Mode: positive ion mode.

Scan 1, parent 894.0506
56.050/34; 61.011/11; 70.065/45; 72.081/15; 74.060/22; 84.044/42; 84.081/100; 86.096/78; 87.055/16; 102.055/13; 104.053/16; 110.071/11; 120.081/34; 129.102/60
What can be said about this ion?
Small ions: 110.071 C5H8N3+, 102.055 C4H8NO2+, 87.055 C3H7N2O+, 86.096 C5H12N+, 84.081 C5H10N+, 84.044 C4H6NO+, 74.060 C3H8NO+, 72.081 C4H10N+, 70.065 C4H8N+, 56.050 C3H6N+. Often a marker: 86.096 (leucine or isoleucine immonium), 84.081 (lysine or pipecolate immonium), 84.044 (glutamate or glutamine fragment); isomers are possible. Formula: undetermined. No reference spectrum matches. It comes off at 6.3 min.

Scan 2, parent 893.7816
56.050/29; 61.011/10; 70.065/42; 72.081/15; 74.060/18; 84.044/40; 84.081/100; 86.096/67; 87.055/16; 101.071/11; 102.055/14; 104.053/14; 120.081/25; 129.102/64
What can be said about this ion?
Small ions: 102.055 C4H8NO2+, 101.071 C4H9N2O+, 87.055 C3H7N2O+, 86.096 C5H12N+, 84.081 C5H10N+, 84.044 C4H6NO+, 74.060 C3H8NO+, 72.081 C4H10N+, 70.065 C4H8N+, 56.050 C3H6N+. Often a marker: 86.096 (leucine or isoleucine immonium), 84.081 (lysine or pipecolate immonium), 84.044 (glutamate or glutamine fragment); isomers are possible. Formula: undetermined. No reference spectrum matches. It comes off at 6.4 min.

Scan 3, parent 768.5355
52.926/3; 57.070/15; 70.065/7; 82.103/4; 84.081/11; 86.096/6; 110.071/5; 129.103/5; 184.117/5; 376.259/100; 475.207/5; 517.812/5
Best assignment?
Small ions: 86.096 C5H12N+, 84.081 C5H10N+, 70.065 C4H8N+, 57.070 C4H9+. Formula: undetermined. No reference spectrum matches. It comes off at 6.4 min.

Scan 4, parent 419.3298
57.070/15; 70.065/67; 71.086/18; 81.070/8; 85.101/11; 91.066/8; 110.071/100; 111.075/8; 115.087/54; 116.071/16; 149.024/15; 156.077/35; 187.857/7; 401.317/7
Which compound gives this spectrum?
Small ions: 156.077 C6H10N3O2+, 116.071 C5H10NO2+, 115.087 C5H11N2O+, 110.071 C5H8N3+, 85.101 C6H13+, 81.070 C6H9+, 71.086 C5H11+, 70.065 C4H8N+, 57.070 C4H9+. Often a marker: 110.071 (histidine immonium), 70.065 (proline immonium); isomers are possible. Formula: undetermined. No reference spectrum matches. It comes off at 6.5 min.

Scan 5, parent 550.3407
81.070/18 "C6H9+"; 95.085/17 "C7H11+"; 105.070/23 "C8H9+"; 109.101/20 "C8H13+"; 119.086/17 "C9H11+"; 145.101/20 "C11H13+"; 147.117/17 "C11H15+"; 159.116/17 "C12H15+"; 381.314/83; 399.325/100; 417.336/63; 470.384/28 "C27H52NO5+ (SO3 lost)"; 479.283/21 "C27H43O5S+ (H9NO3 lost)"; 497.291/18 "C27H45O6S+ (2 H2O + NH3 lost)"
What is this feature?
Composition C27H52NO8S+; not identified further. Class: Steroids and steroid derivatives. Confidence 0.99. It comes off at 6.8 min.

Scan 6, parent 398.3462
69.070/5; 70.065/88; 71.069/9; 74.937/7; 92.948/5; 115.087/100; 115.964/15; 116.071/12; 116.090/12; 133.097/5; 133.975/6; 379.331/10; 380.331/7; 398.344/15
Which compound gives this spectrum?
Ion C23H45N2O3+, likely [M+H]+ of C23H44N2O3; structure open. The selected precursor is its M+1 isotope peak. Confidence 0.85. It comes off at 6.8 min.

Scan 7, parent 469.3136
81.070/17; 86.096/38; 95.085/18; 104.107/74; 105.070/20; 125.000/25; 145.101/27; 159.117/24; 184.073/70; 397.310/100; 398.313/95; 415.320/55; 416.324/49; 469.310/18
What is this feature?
Composition C22H47NO7P+; not identified further. Class: Glycerophospholipids. The selected precursor is its M+1 isotope peak. Confidence 0.98. It comes off at 7.0 min.

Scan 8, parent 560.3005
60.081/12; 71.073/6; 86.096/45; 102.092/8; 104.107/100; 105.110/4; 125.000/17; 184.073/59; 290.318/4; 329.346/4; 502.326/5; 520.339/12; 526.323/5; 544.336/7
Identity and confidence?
Candidate ion formulas, none certain: C34H42NO6+ (57% of fragment height). If C34H42NO6+: main product ions: 104.107 C5H14NO+, 102.092 C5H12NO+, 86.096 C5H12N+, 60.081 C3H10N+. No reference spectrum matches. It comes off at 7.3 min.

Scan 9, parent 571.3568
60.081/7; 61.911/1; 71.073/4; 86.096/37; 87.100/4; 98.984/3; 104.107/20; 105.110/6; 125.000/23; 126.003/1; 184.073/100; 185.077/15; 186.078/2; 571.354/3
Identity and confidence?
Tentative composition C30H53NO7P+. The selected precursor is its M+1 isotope peak. Confidence 0.85. It comes off at 7.4 min.

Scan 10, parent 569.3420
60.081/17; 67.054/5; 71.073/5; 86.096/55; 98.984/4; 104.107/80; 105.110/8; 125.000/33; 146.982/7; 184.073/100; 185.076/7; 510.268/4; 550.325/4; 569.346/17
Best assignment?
Likely the lipid LPC 22:6 (C30H50NO7P, [M+H]+). The selected precursor is its M+1 isotope peak. Confidence 0.79. It comes off at 7.5 min.

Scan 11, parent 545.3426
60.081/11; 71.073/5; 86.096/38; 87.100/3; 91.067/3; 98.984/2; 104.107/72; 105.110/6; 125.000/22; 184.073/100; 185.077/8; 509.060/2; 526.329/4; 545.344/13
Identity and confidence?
Tentative composition C26H52NNaO7P+. The selected precursor is its M+1 isotope peak. Confidence 0.68. It comes off at 7.5 min.

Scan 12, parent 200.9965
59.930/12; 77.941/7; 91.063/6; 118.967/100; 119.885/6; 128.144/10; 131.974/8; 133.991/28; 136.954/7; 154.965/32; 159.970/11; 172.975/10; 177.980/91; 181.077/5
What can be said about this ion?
Reads as inorganic or metal-containing ion. Confidence 0.80. It comes off at 7.5 min.

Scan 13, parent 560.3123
65.010/4; 86.096/28 "C5H12N+"; 89.082/5; 104.107/100 "C5H14NO+"; 249.028/4; 295.047/6; 431.428/5; 501.238/19 "C23H43KO7P+ (C3H9N lost)"; 560.314/13 "C26H52KNO7P+ precursor"
Identity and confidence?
Likely the lipid LPC 18:1 (C26H52NO7P, [M+K]+). Confidence 0.88. It comes off at 7.7 min.

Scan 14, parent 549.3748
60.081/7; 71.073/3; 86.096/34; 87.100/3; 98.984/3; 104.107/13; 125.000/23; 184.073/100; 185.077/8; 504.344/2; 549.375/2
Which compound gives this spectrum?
Tentative composition C28H55NO7P+. The selected precursor is its M+1 isotope peak. Confidence 0.65. It comes off at 7.8 min.

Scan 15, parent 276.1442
62.913/4; 74.108/5; 87.044/100 "C4H7O2+"; 148.931/6; 216.124/10 "C10H18NO4+ (C2H4O2 lost)"; 222.012/5; 276.145/19 "C12H22NO6+ precursor"
What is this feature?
Tentatively 2-[bis(2-acetyloxyethyl)amino]ethyl acetate, CC(=O)OCCN(CCOC(C)=O)CCOC(C)=O (C12H21NO6, [M+H]+). Class: Carboxylic acids and derivatives. Confidence 0.54. It comes off at 8.9 min.
Candidates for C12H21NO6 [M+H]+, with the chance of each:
- 2-[bis(2-acetyloxyethyl)amino]ethyl acetate, CC(=O)OCCN(CCOC(C)=O)CCOC(C)=O, p=0.54
- other, p=0.46

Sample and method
Organism: Mus musculus
MS platform: Q Exactive
Run details: extract: 70% methanol; material: liver
Dataset: BAAT knockout mouse metabolome
